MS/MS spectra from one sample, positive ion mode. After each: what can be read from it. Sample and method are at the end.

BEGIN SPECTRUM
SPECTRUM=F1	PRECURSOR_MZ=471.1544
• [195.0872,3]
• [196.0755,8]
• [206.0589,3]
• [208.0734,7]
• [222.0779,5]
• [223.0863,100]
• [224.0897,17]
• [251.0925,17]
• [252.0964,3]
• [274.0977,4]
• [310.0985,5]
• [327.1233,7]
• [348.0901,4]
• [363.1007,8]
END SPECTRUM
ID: Candidate ion formulas, none certain: C19H27N4O8S+ 0.08. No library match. Observed at 196 s.

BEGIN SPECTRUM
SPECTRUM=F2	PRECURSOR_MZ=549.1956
• [81.0701,5] <C6H9+>
• [93.0691,4] <C7H9+>
• [109.1002,5] <C8H13+>
• [121.1008,3]
• [135.1156,11] <C10H15+>
• [153.1263,35] <C10H17O+>
• [161.1313,4]
• [203.0338,100] <C11H7O4+>
• [204.0352,7]
• [214.9646,3]
• [215.0309,9]
• [232.9774,3]
• [301.2218,3]
• [547.3526,3]
END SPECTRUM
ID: C27H33O12+; most likely C27H32O12 as [M+H]+. No structure assigned. Observed at 274 s.

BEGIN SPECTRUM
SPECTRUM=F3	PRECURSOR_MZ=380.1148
• [112.0756,36] <C6H10NO+>
• [131.0486,19] <C9H7O+>
• [141.0691,28] <C11H9+>
• [149.0594,20] <C9H9O2+>
• [152.1058,11] <C9H14NO+>
• [169.0631,100]
• [170.0697,11]
• [186.0689,11]
• [187.0751,61] <C12H11O2+>
• [197.0588,30] <C13H9O2+>
• [215.0704,86] <C13H11O3+>
• [261.1021,15]
• [276.0397,17]
• [300.1603,38]
END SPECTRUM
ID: C18H22NO6S+; most likely C18H21NO6S as [M+H]+. No structure assigned. Observed at 264 s.

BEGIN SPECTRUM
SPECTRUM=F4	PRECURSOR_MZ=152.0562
• [80.0235,5] <C3H2N3+>
• [80.0506,6]
• [92.0487,15]
• [108.0442,45]
• [109.0510,5] <C4H5N4+>
• [110.0337,36] <C4H4N3O+>
• [110.0599,35]
• [122.0226,7]
• [126.0545,22]
• [128.0447,5]
• [134.0449,5] <C5H4N5+>
• [135.0294,100] <C5H3N4O+>
• [136.0381,33] <C5H4N4O+•>
• [152.0562,23] <C5H6N5O+ precursor>
END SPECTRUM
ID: Ion formula C5H6N5O+; adduct and structure open. A better scan would help confirm this. Observed at 24 s.

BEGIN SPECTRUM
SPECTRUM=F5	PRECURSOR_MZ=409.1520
• [170.0594,40] <C11H8NO+>
• [194.0451,19]
• [206.0361,99] <C11H9ClNO+>
• [208.0352,33] <C10H8O5+•>
• [208.0618,79] <C13H8N2O+•>
• [220.0500,100]
• [222.0483,20]
• [238.0625,72] <C12H13ClNO2+>
• [248.0458,26] <C13H11ClNO2+>
• [260.0499,30]
• [294.0883,33] <C15H17ClNO3+>
• [334.0848,76]
• [336.0828,30]
• [377.1259,28] <C19H22ClN2O4+>
END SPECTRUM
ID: amlodipine, CCOC(=O)C1=C(COCCN)NC(C)=C(C(=O)OC)C1c1ccccc1Cl; C20H25ClN2O5, [M+H]+. No standard was run. Observed at 272 s.
Structure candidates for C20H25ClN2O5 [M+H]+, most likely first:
amlodipine, CCOC(=O)C1=C(COCCN)NC(C)=C(C(=O)OC)C1c1ccccc1Cl (96%)
not listed (4%)

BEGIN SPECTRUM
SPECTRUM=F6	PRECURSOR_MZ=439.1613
• [180.0803,10] <C13H10N+>
• [185.0470,3]
• [190.0649,5] <C14H8N+>
• [192.0797,12] <C14H10N+>
• [205.0750,3]
• [206.0834,7]
• [207.0912,100] <C14H11N2+>
• [208.0947,15]
• [235.0974,9] <C14H11N4+>
• [258.1028,4]
• [333.0900,2]
• [335.1042,2]
• [391.1321,2]
END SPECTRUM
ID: [M+H]+ of C22H23ClN6O2; a weak lead is CC(O)CCc1nc(Cl)c(CO)n1Cc1ccc(-c2ccccc2-c2nn[nH]n2)cc1 or something close to it. Observed at 246 s.
Structure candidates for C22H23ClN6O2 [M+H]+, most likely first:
CC(O)CCc1nc(Cl)c(CO)n1Cc1ccc(-c2ccccc2-c2nn[nH]n2)cc1 (41%)
CCCC(O)c1nc(Cl)c(CO)n1Cc1ccc(-c2ccccc2-c2nn[nH]n2)cc1 (6%)
not listed (53%)

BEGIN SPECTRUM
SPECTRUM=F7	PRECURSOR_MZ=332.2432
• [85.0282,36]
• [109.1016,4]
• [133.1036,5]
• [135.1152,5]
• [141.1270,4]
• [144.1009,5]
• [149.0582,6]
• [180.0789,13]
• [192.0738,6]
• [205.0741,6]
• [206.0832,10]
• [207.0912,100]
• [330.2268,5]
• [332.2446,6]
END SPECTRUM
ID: Best ion formula, uncertain: C17H34NO5+. A better scan would help confirm this. Some main peaks are unassigned, so the spectrum may be mixed. Observed at 221 s.

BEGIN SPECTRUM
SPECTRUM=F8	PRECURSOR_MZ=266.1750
• [103.0531,25] <C8H7+>
• [117.0693,15] <C9H9+>
• [129.0689,38] <C10H9+>
• [149.0596,52] <C9H9O2+>
• [149.0931,17]
• [150.0651,19]
• [157.0644,14]
• [161.0582,15]
• [161.0968,16]
• [163.0746,39] <C10H11O2+>
• [165.0549,100] <C9H9O3+>
• [189.0911,52] <C12H13O2+>
• [203.1088,20]
• [266.1747,40] <C15H24NO3+ precursor>
END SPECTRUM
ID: Likely oxprenolol, C=CCOc1ccccc1OCC(O)CNC(C)C or a close isomer (C15H23NO3, [M+H]+). Observed at 208 s.
Structure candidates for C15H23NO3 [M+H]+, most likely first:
oxprenolol, C=CCOc1ccccc1OCC(O)CNC(C)C (43%)
4-Hydroxy-alprenolol, C=CCc1cc(O)ccc1OCC(O)CNC(C)C (12%)
not listed (45%)

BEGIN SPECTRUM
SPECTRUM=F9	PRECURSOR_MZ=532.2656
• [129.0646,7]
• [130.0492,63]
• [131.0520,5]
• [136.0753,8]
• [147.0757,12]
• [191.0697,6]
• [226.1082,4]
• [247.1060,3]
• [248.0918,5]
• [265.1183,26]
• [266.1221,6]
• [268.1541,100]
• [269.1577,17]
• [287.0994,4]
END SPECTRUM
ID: Small ions: 147.0757 C5H11N2O3+, 136.0753 C8H10NO+, 130.0492 C5H8NO3+. Candidate ion formulas, none certain: C27H38N3O8+ 0.10. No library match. Observed at 67 s.

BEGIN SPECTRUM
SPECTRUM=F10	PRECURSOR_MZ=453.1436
• [168.0802,12] <C12H10N+>
• [178.0646,9] <C13H8N+>
• [194.0720,32] <C11H13ClN+>
• [195.0892,14]
• [196.0753,29] <C13H10NO+>
• [205.0752,16] <C14H9N2+>
• [206.0602,15] <C14H8NO+>
• [207.0666,6]
• [208.0636,7] <C10H11ClN3+>
• [222.0781,10] <C11H13ClN3+>
• [223.0861,100] <C14H11N2O+>
• [223.1684,5]
• [224.0891,16]
• [251.0923,28] <C14H11N4O+>
END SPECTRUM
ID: [M+H]+ of C22H21ClN6O3; a weak lead is CCCCc1nc(Cl)c(C(=O)O)n1Cc1ccc(-c2ccc(O)cc2-c2nn[nH]n2)cc1 or something close to it. Likely class: Benzene and substituted derivatives. Observed at 283 s.
Structure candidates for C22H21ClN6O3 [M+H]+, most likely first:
CCCCc1nc(Cl)c(C(=O)O)n1Cc1ccc(-c2ccccc2-c2nn[nH]n2)c(O)c1 (in silico) (9%)
CCCCc1nc(Cl)c(C(=O)O)n1Cc1ccc(-c2ccc(O)cc2-c2nn[nH]n2)cc1 (8%)
CCCCc1nc(Cl)c(C(=O)O)n1Cc1ccc(-c2cc(O)ccc2-c2nn[nH]n2)cc1 (in silico) (4%)
not listed (79%)

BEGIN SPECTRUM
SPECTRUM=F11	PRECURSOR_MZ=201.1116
• [91.0537,53] <C7H7+>
• [93.0688,26] <C7H9+>
• [95.0470,12]
• [95.0851,60] <C7H11+>
• [100.0760,100]
• [105.0701,9] <C8H9+>
• [109.1016,22] <C8H13+>
• [117.0696,16] <C9H9+>
• [119.0844,52] <C9H11+>
• [120.0909,10]
• [123.0813,9]
• [137.0967,43]
• [147.0799,28] <C10H11O+>
• [157.0520,9]
END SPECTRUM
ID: C10H17O4+; most likely C10H16O4 as [M+H]+. No structure assigned. Observed at 178 s.

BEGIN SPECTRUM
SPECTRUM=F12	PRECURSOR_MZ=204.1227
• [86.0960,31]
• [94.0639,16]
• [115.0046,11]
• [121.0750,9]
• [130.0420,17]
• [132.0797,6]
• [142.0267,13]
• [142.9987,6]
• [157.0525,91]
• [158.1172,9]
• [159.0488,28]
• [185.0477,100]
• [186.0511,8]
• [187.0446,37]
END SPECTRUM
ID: Best ion formula, uncertain: C9H18NO4+. Observed at 169 s.

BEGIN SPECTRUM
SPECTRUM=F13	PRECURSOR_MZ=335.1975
• [101.1062,2]
• [180.0807,12] <C13H10N+>
• [190.0631,4]
• [191.0719,2]
• [192.0755,5]
• [205.0780,4]
• [206.0824,9]
• [207.0910,100] <C14H11N2+>
• [208.0939,17]
• [292.1815,4]
END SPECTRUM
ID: C19H23N6+; most likely C19H22N6 as [M+H]+. No structure assigned. Likely class: Benzene and substituted derivatives. A better scan would help confirm this. Observed at 218 s.
Structure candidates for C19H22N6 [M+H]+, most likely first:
CCCCC(N)=NCc1ccc(-c2ccccc2-c2nn[nH]n2)cc1 (26%)
CN1CCN(Cc2ccc(-c3ccccc3-c3nn[nH]n3)cc2)CC1 (15%)
not listed (59%)

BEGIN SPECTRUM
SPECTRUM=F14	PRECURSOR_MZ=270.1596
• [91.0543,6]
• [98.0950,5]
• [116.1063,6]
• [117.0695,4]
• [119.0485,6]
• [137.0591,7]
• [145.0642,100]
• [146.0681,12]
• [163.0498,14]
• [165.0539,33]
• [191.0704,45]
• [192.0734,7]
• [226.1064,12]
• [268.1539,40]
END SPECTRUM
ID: Small ions: 116.1063 C6H14NO+, 91.0543 C7H7+. No confident formula. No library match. Observed at 81 s.

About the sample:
Species: Homo sapiens
Acquired on: maXis
Material: urine
Treatment: flash freeze
Project: Urine Storage Study 5.16.22
